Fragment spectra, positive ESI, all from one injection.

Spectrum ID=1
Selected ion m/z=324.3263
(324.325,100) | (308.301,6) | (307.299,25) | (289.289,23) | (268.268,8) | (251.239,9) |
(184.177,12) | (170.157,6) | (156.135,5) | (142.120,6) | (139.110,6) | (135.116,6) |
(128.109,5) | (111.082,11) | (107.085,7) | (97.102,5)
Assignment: Composition C21H42NO+; not identified further. Eluted at 576 s.

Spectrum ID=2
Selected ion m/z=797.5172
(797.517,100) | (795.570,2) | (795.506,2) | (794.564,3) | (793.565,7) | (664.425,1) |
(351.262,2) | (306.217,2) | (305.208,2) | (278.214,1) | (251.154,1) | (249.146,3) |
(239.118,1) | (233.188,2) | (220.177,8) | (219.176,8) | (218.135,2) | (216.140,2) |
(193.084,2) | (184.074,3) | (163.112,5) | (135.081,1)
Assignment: By mass alone: 163.112 C11H15O+, 135.081 C9H11O+. No formula scored well. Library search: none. Eluted at 580 s.

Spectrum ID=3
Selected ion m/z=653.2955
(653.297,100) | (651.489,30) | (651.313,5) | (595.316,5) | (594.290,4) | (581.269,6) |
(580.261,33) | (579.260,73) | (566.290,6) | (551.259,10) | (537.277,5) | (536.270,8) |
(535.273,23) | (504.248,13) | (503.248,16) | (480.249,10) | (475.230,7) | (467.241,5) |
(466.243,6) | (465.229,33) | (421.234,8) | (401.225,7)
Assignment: C37H41N4O7+; most likely C37H40N4O7 as [M+H]+. No structure assigned. Eluted at 595 s.
Candidates for C37H40N4O7 [M+H]+, with the chance of each: C=Cc1c2[nH]c(c1C)C=C1N=C(C(=C(O)C(=O)OC)C3=NC(=CC4=NC(=C2)C(C)=C4CC)C(C)=C3C(=O)OC)C(CCC(=O)OC)C1C 0.12 | other 0.88
Fragment ions: 653.297: C37H41N4O7+ precursor | 579.260: C34H35N4O5+ | 566.290: C36H40NO5+ | 551.259: C30H37N3O7+• | 536.270: C34H36N2O4+• | 535.273: C33H35N4O3+ | 504.248: C29H34N3O5+ | 503.248: C25H35N4O7+ | 480.249: C27H34N3O5+ | 421.234: C22H33N2O6+

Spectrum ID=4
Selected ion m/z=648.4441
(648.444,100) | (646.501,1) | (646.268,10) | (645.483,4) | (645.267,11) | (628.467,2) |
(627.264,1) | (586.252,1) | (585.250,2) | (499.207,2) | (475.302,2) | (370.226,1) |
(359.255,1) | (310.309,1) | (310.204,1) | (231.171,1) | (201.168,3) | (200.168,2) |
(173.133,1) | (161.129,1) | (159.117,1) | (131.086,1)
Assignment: By mass alone: 173.133 C13H17+, 159.117 C12H15+, 131.086 C10H11+. No formula scored well. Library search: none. Eluted at 557 s.

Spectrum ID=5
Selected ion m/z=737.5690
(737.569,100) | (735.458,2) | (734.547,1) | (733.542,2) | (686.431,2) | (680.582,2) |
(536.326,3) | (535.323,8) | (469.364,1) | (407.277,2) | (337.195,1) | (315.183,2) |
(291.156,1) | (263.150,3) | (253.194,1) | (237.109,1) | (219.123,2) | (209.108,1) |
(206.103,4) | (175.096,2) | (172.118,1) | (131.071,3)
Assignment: By mass alone: 131.071 C6H11O3+. No formula scored well. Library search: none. Eluted at 563 s.

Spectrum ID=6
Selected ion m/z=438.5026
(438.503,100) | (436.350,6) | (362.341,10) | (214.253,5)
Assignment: Best ion formula, uncertain: C30H64N+. Eluted at 663 s.

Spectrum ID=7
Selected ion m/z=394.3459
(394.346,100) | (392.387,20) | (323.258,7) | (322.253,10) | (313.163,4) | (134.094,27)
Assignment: Composition C28H44N+; not identified further. Eluted at 662 s.

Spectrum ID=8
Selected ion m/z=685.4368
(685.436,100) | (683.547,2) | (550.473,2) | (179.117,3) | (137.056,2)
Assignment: Composition C42H63NaO4P+; not identified further. Another ion of the same compound would help confirm this. Eluted at 677 s.

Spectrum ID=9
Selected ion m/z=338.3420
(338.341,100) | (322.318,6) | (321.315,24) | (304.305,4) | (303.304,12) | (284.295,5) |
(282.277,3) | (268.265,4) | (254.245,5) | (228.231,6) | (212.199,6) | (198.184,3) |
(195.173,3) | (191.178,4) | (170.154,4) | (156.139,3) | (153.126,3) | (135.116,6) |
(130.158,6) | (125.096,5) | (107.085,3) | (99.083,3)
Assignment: Tentatively the lipid FA 22:1 amide (C22H43NO, [M+H]+). Eluted at 634 s.
Fragment ions: 338.341: C22H44NO+ precursor | 321.315: C22H41O+ | 303.304: C22H39+ | 284.295: C18H38NO+ | 282.277: C18H36NO+ | 228.231: C14H30NO+ | 170.154: C10H20NO+ | 153.126: C10H17O+ | 135.116: C10H15+ | 130.158: C8H20N+ | 125.096: C8H13O+ | 107.085: C8H11+

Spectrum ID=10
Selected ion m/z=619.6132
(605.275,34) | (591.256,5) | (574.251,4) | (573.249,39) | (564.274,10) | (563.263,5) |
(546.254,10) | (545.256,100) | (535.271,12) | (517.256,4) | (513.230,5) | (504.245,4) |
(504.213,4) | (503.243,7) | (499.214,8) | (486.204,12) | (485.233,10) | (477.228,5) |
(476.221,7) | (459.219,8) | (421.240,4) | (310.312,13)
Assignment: Composition C40H79N2O2+; not identified further. A better scan would help confirm this. Much of the strong signal is not assigned to this ion. Eluted at 555 s.

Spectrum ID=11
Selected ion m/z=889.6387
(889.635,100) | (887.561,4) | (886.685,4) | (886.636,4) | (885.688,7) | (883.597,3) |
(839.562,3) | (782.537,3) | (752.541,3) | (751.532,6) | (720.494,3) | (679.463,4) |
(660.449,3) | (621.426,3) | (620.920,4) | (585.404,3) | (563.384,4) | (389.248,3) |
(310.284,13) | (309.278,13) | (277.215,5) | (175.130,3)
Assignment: Best ion formula, uncertain: C50H90NaO11+. Another ion of the same compound would help confirm this. Eluted at 729 s.

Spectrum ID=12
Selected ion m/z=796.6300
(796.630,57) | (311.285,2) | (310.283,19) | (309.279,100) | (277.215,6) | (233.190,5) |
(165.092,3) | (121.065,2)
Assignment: C46H86NO9+; most likely C46H82O9 as [M+NH4]+. No structure assigned. Eluted at 738 s.
Candidates for C46H82O9 [M+NH4]+, with the chance of each: CCCCCCCCC=CCCCCCCCC(=O)OCCOCCOCCOCCOCCOCCOCCOc1ccc(CCCCCCCC)cc1 (in silico) 0.22 | other 0.78
Fragment ions: 796.630: C46H86NO9+ precursor | 309.279: C20H37O2+ | 277.215: C18H29O2+ | 233.190: C16H25O+

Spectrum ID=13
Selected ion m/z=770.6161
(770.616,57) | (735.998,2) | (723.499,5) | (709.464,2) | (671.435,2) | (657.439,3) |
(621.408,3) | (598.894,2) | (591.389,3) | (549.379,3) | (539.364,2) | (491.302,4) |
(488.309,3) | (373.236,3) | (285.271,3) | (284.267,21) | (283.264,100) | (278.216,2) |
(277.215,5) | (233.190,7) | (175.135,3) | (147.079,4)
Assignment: Best ion formula, uncertain: C44H84NO9+. A better scan would help confirm this. Eluted at 735 s.
Fragment ions: 770.616: C44H84NO9+ precursor | 283.264: C18H35O2+ | 277.215: C18H29O2+ | 233.190: C16H25O+

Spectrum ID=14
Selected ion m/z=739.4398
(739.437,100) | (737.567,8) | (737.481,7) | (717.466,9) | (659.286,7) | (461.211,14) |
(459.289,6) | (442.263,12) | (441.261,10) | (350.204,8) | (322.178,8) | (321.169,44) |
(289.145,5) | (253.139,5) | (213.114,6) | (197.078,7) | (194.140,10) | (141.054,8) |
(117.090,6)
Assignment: Best ion formula, uncertain: C41H64NaO10+. Eluted at 583 s.
Fragment ions: 739.437: C41H64NaO10+ precursor | 459.289: C29H40NaO3+ | 322.178: C18H26O5+• | 289.145: C17H21O4+ | 197.078: C8H14NaO4+ | 141.054: C7H9O3+

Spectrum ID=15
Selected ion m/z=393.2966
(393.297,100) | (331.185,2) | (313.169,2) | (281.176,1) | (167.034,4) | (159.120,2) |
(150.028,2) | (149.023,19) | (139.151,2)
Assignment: C22H42NaO4+; most likely C22H42O4 as [M+Na]+. No structure assigned. Eluted at 597 s.

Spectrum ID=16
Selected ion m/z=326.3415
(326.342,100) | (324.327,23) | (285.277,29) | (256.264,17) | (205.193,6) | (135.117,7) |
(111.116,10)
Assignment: Composition C21H44NO+; not identified further. Eluted at 579 s.

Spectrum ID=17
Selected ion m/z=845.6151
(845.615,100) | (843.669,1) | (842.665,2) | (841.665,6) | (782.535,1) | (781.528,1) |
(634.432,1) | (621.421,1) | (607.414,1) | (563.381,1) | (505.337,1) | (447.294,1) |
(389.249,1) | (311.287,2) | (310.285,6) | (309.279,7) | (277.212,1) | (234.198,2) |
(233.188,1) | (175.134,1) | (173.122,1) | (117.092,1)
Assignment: C48H86NaO10+; most likely C48H86O10 as [M+Na]+. No structure assigned. Another ion of the same compound would help confirm this. Eluted at 734 s.
Fragment ions: 845.615: C48H86NaO10+ precursor | 607.414: C33H60NaO8+ | 563.381: C29H55O10+ | 309.279: C20H37O2+ | 277.212: C16H30NaO2+ | 234.198: C16H26O+• | 175.134: C9H19O3+

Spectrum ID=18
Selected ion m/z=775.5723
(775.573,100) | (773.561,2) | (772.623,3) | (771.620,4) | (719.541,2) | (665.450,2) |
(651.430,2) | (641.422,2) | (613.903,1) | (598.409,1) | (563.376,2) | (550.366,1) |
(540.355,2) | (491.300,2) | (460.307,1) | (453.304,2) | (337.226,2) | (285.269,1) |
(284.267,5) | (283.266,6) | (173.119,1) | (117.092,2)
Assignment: Best ion formula, uncertain: C44H80NaO9+. Another ion of the same compound would help confirm this. Eluted at 734 s.

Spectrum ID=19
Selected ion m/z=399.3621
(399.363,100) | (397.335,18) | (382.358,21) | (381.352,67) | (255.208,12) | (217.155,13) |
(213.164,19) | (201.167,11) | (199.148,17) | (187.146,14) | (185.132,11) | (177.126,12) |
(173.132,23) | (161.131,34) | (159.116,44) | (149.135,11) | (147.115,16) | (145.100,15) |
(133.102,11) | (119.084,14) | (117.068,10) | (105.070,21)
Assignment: Composition C28H47O+; not identified further. Eluted at 575 s.

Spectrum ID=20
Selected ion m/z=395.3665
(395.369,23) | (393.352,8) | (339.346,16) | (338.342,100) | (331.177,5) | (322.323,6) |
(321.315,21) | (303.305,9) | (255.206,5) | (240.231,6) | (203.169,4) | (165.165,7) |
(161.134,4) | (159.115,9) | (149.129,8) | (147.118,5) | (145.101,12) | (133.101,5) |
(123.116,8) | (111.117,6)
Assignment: Best ion formula, uncertain: C29H47+. A better scan would help confirm this. Much of the strong signal is not assigned to this ion. Eluted at 614 s.

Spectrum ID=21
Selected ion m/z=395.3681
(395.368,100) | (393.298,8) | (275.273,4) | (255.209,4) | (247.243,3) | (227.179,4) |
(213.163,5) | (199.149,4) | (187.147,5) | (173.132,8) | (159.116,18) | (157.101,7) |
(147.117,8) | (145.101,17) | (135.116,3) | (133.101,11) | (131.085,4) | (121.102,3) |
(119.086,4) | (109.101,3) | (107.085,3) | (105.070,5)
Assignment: Best ion formula, uncertain: C29H47+. Likely class: Steroids and steroid derivatives. Eluted at 601 s.
Candidates, with the chance of each: Ikshusterol, CCC(CCC(C)C1CCC2C3C(O)C=C4CC(O)CCC4(C)C3CCC12C)C(C)C as [M+H-2H2O]+ 0.19 | Stigmast-4-ene-3,6-diol, CCC(CCC(C)C1CCC2C3CC(O)C4=CC(O)CCC4(C)C3CCC12C)C(C)C as [M+H-2H2O]+ 0.04 | CCC(CCC(C)C1CCC2C3C=CC4=CC=CCC4(C)C3CCC12C)C(C)C as [M+H]+ 0.04 | other 0.73
Fragment ions: 395.368: C29H47+ precursor | 275.273: C20H35+ | 255.209: C19H27+ | 247.243: C18H31+ | 227.179: C17H23+ | 213.163: C16H21+ | 199.149: C15H19+ | 187.147: C14H19+ | 173.132: C13H17+ | 159.116: C12H15+ | 157.101: C12H13+ | 147.117: C11H15+ | 145.101: C11H13+ | 135.116: C10H15+ | 133.101: C10H13+ | 131.085: C10H11+ | 119.086: C9H11+ | 109.101: C8H13+ | 107.085: C8H11+ | 105.070: C8H9+

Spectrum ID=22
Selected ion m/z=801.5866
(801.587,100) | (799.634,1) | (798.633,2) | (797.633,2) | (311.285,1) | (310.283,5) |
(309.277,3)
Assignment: Best ion formula, uncertain: C46H82NaO9+. Another ion of the same compound would help confirm this. Eluted at 738 s.

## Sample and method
Source: Cyanobacteria
Instrument: maXis
Study: Cyanobacteria Plate 32 33 34
Keywords: cyanobacterial extracts
